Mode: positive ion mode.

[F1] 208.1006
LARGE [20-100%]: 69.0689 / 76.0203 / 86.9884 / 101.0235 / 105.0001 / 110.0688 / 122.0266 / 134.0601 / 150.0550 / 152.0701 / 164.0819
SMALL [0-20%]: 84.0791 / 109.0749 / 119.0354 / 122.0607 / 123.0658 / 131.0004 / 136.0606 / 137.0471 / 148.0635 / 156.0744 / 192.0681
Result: Ion formula C8H18NO3S+; adduct and structure open. A better scan would help confirm this. Retention 22 s.

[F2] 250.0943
LARGE [20-100%]: 135.0677 [C8H9NO+•] / 136.0616 [C5H6N5+]
SMALL [0-20%]: 95.0494 / 96.0431 / 98.0589 / 109.0497 / 110.0689 / 119.0352 [C5H3N4+] / 120.0802 [C8H10N+] / 123.0428 / 126.0535 / 137.0458 [C5H5N4O+] / 137.0648 / 138.0542 [C7H8NO2+] / 144.0641 / 147.0460 / 162.0723 / 164.0561 [C6H6N5O+ loss of C4H6O2] / 177.0766 [C8H9N4O+ loss of C2H3NO2] / 188.0964 / 206.1087 / 250.0954 [precursor]
Result: C10H12N5O3+; most likely C10H11N5O3 as [M+H]+. No structure assigned. Confidence 0.82. Retention 24 s.

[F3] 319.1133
LARGE [20-100%]: 86.0963 [C5H12N+] / 87.0434 [C4H7O2+] / 115.0391 [C5H7O3+] / 140.0697 [C7H10NO2+] / 146.0445 [C5H8NO4+] / 156.1017 [C8H14NO2+] / 166.0496 [C8H8NO3+] / 187.0577 / 201.1216
SMALL [0-20%]: 112.0756 [C6H10NO+] / 114.0552 [C5H8NO2+] / 129.1016 [C6H13N2O+] / 133.0609 [C4H9N2O3+] / 139.0381 [C7H7O3+] / 141.0651 [C6H9N2O2+] / 143.0334 [C6H7O4+] / 149.0145 / 160.0615 / 164.9872 / 184.0610 [C8H10NO4+] / 212.0570 / 258.1328
Result: C12H19N2O8+; most likely C12H18N2O8 as [M+H]+. No structure assigned. Confidence 0.71. Retention 40 s.

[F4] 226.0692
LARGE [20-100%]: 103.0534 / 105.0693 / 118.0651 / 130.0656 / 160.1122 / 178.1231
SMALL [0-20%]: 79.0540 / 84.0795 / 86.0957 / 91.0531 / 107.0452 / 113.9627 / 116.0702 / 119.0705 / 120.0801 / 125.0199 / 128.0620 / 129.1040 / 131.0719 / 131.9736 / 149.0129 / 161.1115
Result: By mass alone: 120.0801 C8H10N+, 118.0651 C8H8N+, 116.0702 C5H10NO2+, 86.0957 C5H12N+, 79.0540 C6H7+. Possible markers: 120.0801 (phenylalanine immonium). Retention 45 s.

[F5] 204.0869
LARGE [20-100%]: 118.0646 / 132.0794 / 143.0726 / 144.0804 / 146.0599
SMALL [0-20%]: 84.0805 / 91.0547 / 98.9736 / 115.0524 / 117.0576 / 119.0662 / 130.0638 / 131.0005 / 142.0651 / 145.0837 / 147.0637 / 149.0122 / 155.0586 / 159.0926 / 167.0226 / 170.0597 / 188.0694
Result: Tentative composition C8H14NO5+. This spectrum alone may not be enough to confirm it. Much of the strong signal is not assigned to this ion. Retention 52 s.

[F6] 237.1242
LARGE [20-100%]: 120.0805 [C8H10N+]
SMALL [0-20%]: 84.0809 [C5H10N+] / 90.9475 / 91.0536 / 96.0460 / 116.9667 / 121.0833 / 129.0688 / 131.0502 / 134.9708 / 136.0763 / 140.9876 / 147.0361 / 149.0598 / 164.9826 / 166.0878 / 167.0226 / 167.0914 / 211.0254
Result: C12H17N2O3+; most likely C12H16N2O3 as [M+H]+. No structure assigned. A better scan would help confirm this. Confidence 0.93. Retention 54 s.
Possible structures for C12H16N2O3 [M+H]+ (probability): Ala-phe, CC(N)C(=O)NC(Cc1ccccc1)C(=O)O (0.28); beta-Ala-Phe, NCCC(=O)NC(Cc1ccccc1)C(=O)O (0.06); other (0.66)

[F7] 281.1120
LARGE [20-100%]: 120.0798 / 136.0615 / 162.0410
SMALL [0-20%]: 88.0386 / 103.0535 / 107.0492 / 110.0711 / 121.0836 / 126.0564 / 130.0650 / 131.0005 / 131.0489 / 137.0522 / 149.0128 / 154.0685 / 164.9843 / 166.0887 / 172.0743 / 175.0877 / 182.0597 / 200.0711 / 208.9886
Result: By mass alone: 162.0410 C6H4N5O+, 136.0615 C5H6N5+, 130.0650 C9H8N+, 110.0711 C5H8N3+, 107.0492 C7H7O+, 103.0535 C8H7+, 88.0386 C3H6NO2+. Possible markers: 136.0615 (protonated adenine). Retention 58 s.

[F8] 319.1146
LARGE [20-100%]: 98.0589 / 144.0659 [C6H10NO3+] / 155.0817 [C7H11N2O2+] / 158.0970 [C11H12N+] / 165.0542 [C9H9O3+] / 166.0508 / 216.0859 [C9H14NO5+]
SMALL [0-20%]: 120.0807 [C8H10N+] / 123.0456 / 130.9995 / 132.0980 / 145.0824 / 147.0444 [C9H7O2+] / 149.0111 / 164.9840 / 167.0539 / 177.0194 / 183.0759 [C8H11N2O3+] / 194.0483 / 199.0071 / 212.0576 / 229.0181
Result: C12H19N2O8+; most likely C12H18N2O8 as [M+H]+. No structure assigned. Confidence 0.86. Retention 70 s.

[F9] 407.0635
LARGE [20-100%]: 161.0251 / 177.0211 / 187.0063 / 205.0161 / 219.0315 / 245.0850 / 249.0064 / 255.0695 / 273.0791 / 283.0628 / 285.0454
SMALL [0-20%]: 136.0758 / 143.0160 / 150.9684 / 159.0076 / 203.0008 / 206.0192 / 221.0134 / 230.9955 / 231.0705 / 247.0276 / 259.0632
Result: By mass alone: 136.0758 C8H10NO+. Retention 77 s.

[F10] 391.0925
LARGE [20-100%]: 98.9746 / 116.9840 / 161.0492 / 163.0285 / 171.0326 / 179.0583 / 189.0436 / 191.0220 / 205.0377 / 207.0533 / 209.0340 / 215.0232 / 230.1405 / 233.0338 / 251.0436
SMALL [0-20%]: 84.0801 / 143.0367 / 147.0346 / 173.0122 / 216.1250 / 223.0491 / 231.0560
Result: Probably not a sample metabolite as such: calcium adduct ion, CaC15H22NO7Na+. Confidence 0.60. Retention 78 s.

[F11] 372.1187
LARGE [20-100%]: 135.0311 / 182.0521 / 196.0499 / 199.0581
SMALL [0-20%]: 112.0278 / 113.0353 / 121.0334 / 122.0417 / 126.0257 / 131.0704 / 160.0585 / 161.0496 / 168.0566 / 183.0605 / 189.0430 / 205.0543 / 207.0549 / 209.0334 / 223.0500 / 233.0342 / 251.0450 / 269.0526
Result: By mass alone: 131.0704 C6H11O3+. Formula candidates: C16H20F2N3O3S+, score 0.27. Retention 78 s.

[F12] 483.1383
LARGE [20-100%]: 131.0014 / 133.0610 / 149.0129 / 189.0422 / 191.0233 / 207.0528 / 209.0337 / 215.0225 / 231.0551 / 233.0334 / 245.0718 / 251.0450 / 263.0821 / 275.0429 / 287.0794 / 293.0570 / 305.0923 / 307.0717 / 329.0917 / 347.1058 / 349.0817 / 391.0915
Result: Unassigned. Retention 78 s.

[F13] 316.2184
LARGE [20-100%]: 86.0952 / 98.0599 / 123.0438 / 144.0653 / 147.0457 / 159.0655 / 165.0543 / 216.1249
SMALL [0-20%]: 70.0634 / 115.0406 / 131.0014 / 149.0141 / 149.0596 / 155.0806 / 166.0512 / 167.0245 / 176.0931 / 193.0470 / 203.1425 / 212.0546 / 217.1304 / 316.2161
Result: By mass alone: 98.0599 C5H8NO+. Retention 89 s.

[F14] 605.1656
LARGE [20-100%]: 153.0543 [C8H9O3+] / 154.0555 / 163.0389 [C9H7O3+] / 195.0112 / 217.0823 / 301.0696 [C16H13O6+] / 315.0896
SMALL [0-20%]: 123.0426 / 130.0498 / 135.0419 / 139.0386 [C7H7O3+] / 145.0517 / 171.0763 / 193.0483 [C10H9O4+] / 218.0855 / 259.0584 / 273.0741 / 285.0795 / 297.0759 [C17H13O5+] / 313.0714 [C17H13O6+] / 316.0915 / 474.0971
Result: C32H29O12+; most likely C32H28O12 as [M+H]+. No structure assigned. A better scan would help confirm this. Confidence 0.81. Retention 106 s.

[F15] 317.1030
LARGE [20-100%]: 123.0444 [C7H7O2+] / 147.0435 [C9H7O2+] / 165.0553 [C9H9O3+] / 277.1331
SMALL [0-20%]: 86.0948 / 116.0711 / 119.0475 / 131.0010 / 137.0619 / 141.0527 / 149.0100 / 149.0609 / 153.0567 / 163.0404 / 177.0505 / 199.0011 / 207.0650 [C11H11O4+] / 259.1203 / 302.1288
Result: C17H17O6+; most likely C17H16O6 as [M+H]+. No structure assigned. A better scan would help confirm this. Confidence 0.90. Retention 115 s.

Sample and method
Source given for the study: food metagenome
MS platform: maXis
Sample: time: day 10 of fermentation; strain: apple variety Granny; method: C18 reverse phase, positive ESI, maXis Impact HD; latitude and longitude as deposited: 33.09 N, 116.64 W; extract: methanol; material: particulate matter from fermenting juice
Data set: GFOP - Food - Plate1-26;28
Repository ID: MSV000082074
